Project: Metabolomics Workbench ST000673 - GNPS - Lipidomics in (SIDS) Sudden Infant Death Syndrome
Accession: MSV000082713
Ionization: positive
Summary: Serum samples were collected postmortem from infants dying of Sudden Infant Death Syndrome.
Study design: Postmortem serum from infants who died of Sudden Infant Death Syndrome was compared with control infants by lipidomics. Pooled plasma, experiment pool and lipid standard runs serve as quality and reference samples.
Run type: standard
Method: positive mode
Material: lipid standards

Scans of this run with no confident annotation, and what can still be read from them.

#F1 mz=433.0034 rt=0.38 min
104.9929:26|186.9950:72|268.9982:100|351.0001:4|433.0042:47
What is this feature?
Likely salt cluster ion: C10H15O10Na6+. Confidence 0.83.

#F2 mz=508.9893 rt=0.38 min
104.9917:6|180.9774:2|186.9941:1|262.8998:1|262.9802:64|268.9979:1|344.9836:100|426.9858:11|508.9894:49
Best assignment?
Reads as inorganic or metal-containing ion. Confidence 0.80.

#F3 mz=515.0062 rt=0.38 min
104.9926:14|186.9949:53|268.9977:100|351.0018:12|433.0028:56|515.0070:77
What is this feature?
Likely salt cluster ion: C12H18O12Na7+. Confidence 0.92.

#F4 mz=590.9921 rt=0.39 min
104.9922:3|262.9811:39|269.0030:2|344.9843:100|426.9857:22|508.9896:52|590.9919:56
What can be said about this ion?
Reads as inorganic or metal-containing ion. Confidence 0.80.

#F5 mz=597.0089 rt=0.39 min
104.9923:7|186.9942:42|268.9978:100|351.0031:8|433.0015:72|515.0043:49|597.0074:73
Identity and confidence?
Likely salt cluster ion: C14H21O14Na8+. Confidence 0.87.

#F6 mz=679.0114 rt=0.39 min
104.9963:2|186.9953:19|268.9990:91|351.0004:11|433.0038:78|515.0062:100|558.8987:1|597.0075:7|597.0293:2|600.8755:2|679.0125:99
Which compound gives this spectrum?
Likely salt cluster ion: C16H24O16Na9+. Confidence 0.87.

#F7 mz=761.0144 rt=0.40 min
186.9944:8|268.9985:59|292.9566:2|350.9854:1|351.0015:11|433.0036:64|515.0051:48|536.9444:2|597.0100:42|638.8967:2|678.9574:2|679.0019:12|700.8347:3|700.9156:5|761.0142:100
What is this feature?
Likely salt cluster ion: C18H27O18Na10+. Confidence 0.86.

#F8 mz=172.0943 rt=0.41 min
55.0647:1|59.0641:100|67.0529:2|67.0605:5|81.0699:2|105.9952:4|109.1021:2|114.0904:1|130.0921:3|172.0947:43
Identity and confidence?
The ion is C6H15NNaO3+. This ion alone may not settle the call. Much of the strong signal is not assigned to this ion.

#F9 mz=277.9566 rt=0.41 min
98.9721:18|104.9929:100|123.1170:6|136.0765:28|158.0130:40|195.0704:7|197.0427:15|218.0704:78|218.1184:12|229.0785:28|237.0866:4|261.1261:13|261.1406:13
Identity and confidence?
No formula scored well. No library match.

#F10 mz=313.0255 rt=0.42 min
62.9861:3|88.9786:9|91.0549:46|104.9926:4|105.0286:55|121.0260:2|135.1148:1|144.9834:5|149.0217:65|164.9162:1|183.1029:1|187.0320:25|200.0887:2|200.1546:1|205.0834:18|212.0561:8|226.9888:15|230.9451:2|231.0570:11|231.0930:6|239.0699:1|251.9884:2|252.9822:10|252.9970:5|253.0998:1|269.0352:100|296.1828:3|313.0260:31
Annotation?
Precursor loses CO2 to 269.0352. By mass alone: 91.0549 C7H7+. Often a marker: 91.0549 (benzyl or tropylium); isomers are possible. No formula scored well. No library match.

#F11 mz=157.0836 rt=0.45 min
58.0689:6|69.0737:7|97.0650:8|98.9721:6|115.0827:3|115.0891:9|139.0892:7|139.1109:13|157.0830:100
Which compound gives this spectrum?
Best ion formula, uncertain: C6H14NaO3+. The call may need more than this one scan.

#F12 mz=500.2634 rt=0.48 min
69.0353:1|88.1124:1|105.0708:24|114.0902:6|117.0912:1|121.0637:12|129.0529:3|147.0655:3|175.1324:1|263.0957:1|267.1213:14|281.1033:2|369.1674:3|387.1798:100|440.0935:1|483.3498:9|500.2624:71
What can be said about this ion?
Candidate ion formulas, none certain: C28H38NO7+ (83% of fragment height). If C28H38NO7+: main product ions: 387.1798 C22H27O6+, 267.1213 C14H19O5+, 121.0637 C8H9O+, 105.0708 C8H9+. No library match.

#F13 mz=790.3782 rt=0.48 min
105.0702:5 "C8H9+"|121.0648:3|147.0635:1|267.1213:7 "C14H19O5+"|281.1011:2|369.1690:2|387.1795:100 "C22H27O6+"|404.2065:55 "C22H30NO6+"|790.3776:21 "precursor"
What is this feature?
Best ion formula, uncertain: C44H56NO12+. This ion alone may not settle the call. Confidence 0.74.

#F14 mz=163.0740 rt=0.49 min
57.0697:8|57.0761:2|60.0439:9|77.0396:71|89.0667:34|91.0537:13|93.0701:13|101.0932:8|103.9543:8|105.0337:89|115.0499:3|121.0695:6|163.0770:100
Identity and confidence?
By mass alone: 93.0701 C7H9+, 91.0537 C7H7+, 57.0697 C4H9+. No formula scored well. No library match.

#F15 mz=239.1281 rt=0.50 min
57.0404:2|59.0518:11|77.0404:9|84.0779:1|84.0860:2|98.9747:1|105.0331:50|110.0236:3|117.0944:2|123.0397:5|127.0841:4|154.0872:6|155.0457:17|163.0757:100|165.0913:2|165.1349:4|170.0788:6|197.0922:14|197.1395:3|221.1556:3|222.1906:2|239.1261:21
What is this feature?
Candidate ion formulas, none certain: C13H19O4+ (33% of fragment height). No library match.

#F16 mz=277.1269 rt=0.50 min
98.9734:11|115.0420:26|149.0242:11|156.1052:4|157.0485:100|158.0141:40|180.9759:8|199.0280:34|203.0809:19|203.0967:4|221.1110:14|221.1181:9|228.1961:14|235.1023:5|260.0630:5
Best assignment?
[M+H]+ of C12H20O7; probably Triethyl citrate, CCOC(=O)CC(O)(CC(=O)OCC)C(=O)OCC or a near isomer.

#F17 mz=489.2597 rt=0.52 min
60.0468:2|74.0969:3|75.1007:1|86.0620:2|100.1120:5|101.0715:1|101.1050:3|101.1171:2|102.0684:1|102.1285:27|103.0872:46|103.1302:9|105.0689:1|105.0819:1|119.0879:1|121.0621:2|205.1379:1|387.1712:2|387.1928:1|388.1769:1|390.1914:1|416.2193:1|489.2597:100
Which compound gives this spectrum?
By mass alone: 103.0872 C4H11N2O+, 102.1285 C6H16N+, 100.1120 C6H14N+, 74.0969 C4H12N+. No formula scored well. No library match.

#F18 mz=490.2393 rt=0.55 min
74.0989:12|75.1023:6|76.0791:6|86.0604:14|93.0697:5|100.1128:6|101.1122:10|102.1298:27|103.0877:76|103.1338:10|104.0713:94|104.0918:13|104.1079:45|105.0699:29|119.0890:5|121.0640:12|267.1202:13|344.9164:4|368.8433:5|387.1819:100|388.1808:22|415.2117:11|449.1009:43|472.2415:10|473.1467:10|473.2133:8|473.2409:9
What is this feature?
By mass alone: 105.0699 C8H9+, 104.1079 C5H14NO+, 104.0713 C4H10NO2+, 100.1128 C6H14N+, 86.0604 C4H8NO+. Often a marker: 104.1079 (choline); isomers are possible. No formula scored well. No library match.

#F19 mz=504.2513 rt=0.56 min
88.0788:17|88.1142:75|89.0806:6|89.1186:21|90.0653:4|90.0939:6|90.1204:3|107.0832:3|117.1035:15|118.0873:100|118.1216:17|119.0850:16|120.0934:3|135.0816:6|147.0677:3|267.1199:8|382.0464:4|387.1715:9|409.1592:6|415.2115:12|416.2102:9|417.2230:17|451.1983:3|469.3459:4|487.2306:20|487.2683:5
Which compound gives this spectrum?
By mass alone: 119.0850 C9H11+, 118.1216 C6H16NO+. No formula scored well. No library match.
